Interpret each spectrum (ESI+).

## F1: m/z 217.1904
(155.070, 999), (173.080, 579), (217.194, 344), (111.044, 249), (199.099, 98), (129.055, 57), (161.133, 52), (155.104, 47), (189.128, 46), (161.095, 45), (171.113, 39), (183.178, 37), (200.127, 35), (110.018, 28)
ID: No formula scored well. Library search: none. Retention time: 4.0 min.

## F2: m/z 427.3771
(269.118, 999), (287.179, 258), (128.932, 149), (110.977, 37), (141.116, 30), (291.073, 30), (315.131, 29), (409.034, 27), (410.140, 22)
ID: The ion is C26H51O4+. A better scan would help confirm this. Much of the strong signal is not assigned to this ion. Retention time: 3.7 min.

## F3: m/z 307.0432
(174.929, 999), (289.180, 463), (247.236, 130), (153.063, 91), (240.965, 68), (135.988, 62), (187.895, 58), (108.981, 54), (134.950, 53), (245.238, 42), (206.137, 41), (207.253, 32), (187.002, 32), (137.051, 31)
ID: Best ion formula, uncertain: C14H11O8+. A better scan would help confirm this. Much of the strong signal is not assigned to this ion. Retention time: 3.7 min.

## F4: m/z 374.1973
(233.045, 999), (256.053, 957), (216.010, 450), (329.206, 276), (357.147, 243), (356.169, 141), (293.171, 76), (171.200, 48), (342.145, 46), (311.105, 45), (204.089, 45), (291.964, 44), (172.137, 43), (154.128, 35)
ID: Best ion formula, uncertain: C21H29ClN3O+. A better scan would help confirm this. Much of the strong signal is not assigned to this ion. Retention time: 4.8 min.

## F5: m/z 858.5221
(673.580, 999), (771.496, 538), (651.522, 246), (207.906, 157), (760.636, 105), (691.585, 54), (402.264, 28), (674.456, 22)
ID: The ion is C46H78NNaO10P+. A better scan would help confirm this. Retention time: 5.4 min.

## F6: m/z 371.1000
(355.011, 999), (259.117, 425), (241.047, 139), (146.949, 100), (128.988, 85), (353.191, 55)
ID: Reads as siloxane background ion. A better scan would help confirm this. Confidence 0.93. Retention time: 3.8 min.

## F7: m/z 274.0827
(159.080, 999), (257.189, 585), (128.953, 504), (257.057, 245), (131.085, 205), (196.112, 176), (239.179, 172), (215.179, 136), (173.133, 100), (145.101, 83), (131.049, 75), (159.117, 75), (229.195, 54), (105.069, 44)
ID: Mass differences fit NH3 to 257.057. Small ions: 131.085 C10H11+. No formula scored well. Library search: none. Retention time: 5.1 min.

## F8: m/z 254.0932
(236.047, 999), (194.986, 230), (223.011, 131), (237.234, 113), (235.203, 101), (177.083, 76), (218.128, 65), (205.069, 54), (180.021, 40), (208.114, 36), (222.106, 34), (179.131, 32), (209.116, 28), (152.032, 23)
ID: The ion is C13H17ClNO2+. A better scan would help confirm this. Much of the strong signal is not assigned to this ion. Retention time: 4.2 min.

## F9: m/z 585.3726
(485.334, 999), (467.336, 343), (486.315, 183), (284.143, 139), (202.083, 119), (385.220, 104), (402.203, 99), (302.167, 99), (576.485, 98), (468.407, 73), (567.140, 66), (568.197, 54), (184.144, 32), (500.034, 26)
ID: Best ion formula, uncertain: C30H53N2O9+. A better scan would help confirm this. Confidence 0.73. Retention time: 4.0 min.

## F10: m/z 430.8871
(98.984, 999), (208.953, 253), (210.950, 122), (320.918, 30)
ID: Reads as inorganic or metal-containing ion. Confidence 0.80. Retention time: 3.6 min.

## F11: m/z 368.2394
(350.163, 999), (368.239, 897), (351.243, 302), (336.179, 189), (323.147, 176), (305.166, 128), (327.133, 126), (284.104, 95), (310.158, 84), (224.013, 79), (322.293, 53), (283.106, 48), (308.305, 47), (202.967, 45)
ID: Best ion formula, uncertain: C18H35NNaO5+. This ion alone may not settle the call. Much of the strong signal is not assigned to this ion. Retention time: 4.1 min.

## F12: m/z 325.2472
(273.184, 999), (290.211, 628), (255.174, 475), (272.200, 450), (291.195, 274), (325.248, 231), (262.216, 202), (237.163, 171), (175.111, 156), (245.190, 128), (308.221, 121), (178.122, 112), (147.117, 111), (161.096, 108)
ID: Mass differences fit NH3 to 308.221, H2O + NH3 to 290.211. Small ions: 147.117 C11H15+. Candidate ion formulas, none certain: C18H33N2O3+, score 0.80. Top candidate: [M+H]+ of C18H32N2O3. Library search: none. Retention time: 5.0 min.

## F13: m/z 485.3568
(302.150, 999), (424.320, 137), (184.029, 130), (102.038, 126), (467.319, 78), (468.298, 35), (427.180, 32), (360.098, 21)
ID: The ion is C26H49N2O6+. A better scan would help confirm this. Retention time: 5.1 min.

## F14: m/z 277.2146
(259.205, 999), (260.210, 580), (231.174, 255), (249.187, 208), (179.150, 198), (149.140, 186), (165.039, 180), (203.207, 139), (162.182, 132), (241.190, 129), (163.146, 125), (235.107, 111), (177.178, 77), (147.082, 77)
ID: Mass differences fit H2O to 259.205, C2H6O to 231.174. The ion is C18H29O2+. Much of the strong signal is not assigned to this ion. Retention time: 4.9 min.

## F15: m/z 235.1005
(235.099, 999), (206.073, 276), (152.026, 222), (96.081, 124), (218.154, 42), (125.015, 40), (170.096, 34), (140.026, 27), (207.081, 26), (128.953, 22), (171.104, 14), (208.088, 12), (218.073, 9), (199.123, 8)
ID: Small ions: 170.096 C12H12N+, 96.081 C6H10N+. No formula scored well. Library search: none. Retention time: 5.4 min.

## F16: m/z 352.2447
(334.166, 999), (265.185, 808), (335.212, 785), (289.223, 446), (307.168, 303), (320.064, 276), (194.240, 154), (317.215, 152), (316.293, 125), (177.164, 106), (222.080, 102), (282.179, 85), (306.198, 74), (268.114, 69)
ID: The ion is C18H35NNaO4+. This ion alone may not settle the call. Retention time: 4.6 min.

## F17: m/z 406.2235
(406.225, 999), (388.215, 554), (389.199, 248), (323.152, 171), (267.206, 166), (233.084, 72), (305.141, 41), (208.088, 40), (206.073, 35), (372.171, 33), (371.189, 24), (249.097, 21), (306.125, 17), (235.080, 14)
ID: Mass differences fit NH3 to 389.199, H2O to 388.215. Likely formula C22H32ClN3O2 ([M+H]+, ion C22H33ClN3O2+). Confidence 0.83. Retention time: 5.3 min.

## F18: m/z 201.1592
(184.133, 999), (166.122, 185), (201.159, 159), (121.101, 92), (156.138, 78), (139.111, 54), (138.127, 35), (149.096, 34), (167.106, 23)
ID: Mass differences fit NH3 to 184.133, H2O + NH3 to 166.122. [M+H]+ of C10H20N2O2; a weak lead is decanediamide, NC(=O)CCCCCCCCC(N)=O or something close to it. Confidence 0.50. Retention time: 4.0 min.
Structure candidates for C10H20N2O2 [M+H]+, most likely first: decanediamide, NC(=O)CCCCCCCCC(N)=O (0.37) | 2-methylnonanediamide, CC(CCCCCCC(N)=O)C(N)=O (0.03) | other (0.60)

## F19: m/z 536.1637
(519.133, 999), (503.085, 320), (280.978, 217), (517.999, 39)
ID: Reads as siloxane background ion. A better scan would help confirm this. Confidence 0.93. Retention time: 3.8 min.

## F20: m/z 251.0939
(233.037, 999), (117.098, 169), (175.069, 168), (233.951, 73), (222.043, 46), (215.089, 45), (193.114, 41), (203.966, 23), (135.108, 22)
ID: The ion is C13H16ClN2O+. A better scan would help confirm this. Much of the strong signal is not assigned to this ion. Retention time: 4.3 min.

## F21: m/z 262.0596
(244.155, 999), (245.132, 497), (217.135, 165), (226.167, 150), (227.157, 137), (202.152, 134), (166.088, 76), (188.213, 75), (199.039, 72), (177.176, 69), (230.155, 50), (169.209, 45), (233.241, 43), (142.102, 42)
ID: The ion is C12H14ClNNaO2+. This ion alone may not settle the call. Much of the strong signal is not assigned to this ion. Retention time: 4.2 min.

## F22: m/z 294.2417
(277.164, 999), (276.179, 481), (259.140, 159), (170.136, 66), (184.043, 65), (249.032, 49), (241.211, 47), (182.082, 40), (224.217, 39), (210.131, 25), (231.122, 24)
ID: The ion is C18H32NO2+. A better scan would help confirm this. Much of the strong signal is not assigned to this ion. Retention time: 4.3 min.

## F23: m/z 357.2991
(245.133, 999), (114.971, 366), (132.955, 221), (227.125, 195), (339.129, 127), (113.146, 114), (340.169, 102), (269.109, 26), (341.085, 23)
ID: Best ion formula, uncertain: C21H41O4+. A better scan would help confirm this. Much of the strong signal is not assigned to this ion. Retention time: 3.7 min.

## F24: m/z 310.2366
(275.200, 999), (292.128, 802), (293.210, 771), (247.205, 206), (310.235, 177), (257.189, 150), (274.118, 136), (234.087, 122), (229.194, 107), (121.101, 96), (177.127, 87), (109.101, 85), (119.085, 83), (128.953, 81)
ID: Mass differences fit NH3 to 293.210, H2O + NH3 to 275.200. Likely formula C18H28O3 ([M+NH4]+, ion C18H32NO3+). Confidence 0.77. Retention time: 5.2 min.
Structure candidates for C18H28O3 [M+NH4]+, most likely first: FA 18:4+1O, CCC=CCC1C(=O)C=CC1CCCCCCCC(=O)O (0.10) | 12,13(S)-EOTrE, CCC=CCC1OC1=CC=CCCCCCCCC(=O)O (0.04) | other (0.86)

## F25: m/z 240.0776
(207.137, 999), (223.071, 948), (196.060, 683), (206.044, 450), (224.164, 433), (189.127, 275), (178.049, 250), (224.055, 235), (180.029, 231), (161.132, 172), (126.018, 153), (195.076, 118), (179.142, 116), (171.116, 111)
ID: The ion is C12H15ClNO2+. A better scan would help confirm this. Much of the strong signal is not assigned to this ion. Retention time: 4.2 min.

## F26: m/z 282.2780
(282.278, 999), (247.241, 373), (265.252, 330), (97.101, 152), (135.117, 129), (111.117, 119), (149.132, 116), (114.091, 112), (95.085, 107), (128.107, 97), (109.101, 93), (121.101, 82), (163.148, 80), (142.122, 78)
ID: Mass differences fit NH3 to 265.252, H2O + NH3 to 247.241. Tentatively the lipid FA 18:1 amide (C18H35NO, [M+H]+). Confidence 0.53. Retention time: 4.7 min.

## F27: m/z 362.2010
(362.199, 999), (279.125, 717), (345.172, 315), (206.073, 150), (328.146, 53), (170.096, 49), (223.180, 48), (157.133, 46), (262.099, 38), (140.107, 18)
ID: Small ions: 157.133 C8H17N2O+. No formula scored well. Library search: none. Retention time: 5.5 min.

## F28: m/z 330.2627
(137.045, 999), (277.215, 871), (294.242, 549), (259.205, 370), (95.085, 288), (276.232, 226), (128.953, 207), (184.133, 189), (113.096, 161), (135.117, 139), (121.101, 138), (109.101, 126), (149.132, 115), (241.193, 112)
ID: Mass differences fit 2 H2O to 294.242, 3 H2O to 276.232. The ion is C18H36NO4+. Confidence 1.00. Retention time: 4.7 min.

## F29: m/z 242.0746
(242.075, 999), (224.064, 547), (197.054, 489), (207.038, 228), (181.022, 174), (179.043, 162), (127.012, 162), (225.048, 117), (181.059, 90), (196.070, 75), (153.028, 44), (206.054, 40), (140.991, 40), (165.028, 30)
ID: Mass differences fit NH3 to 225.048, H2O to 224.064, H2O + NH3 to 207.038, CH3NO to 197.054. No formula scored well. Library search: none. Retention time: 4.1 min.

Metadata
Sample origin: Mus musculus
Instrument: LTQ Orbitrap Velos
Run details: treatment: wild-type West Nile virus; strain: C57BL/6J; material: brain cortex; method: LC-MS/MS lipidomics, positive mode, C18 150 mm; time: 4 days; extract: MPLEx chloroform/methanol, lipid phase
Title: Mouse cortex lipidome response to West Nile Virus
Tags: omics, lipidomics, WNV
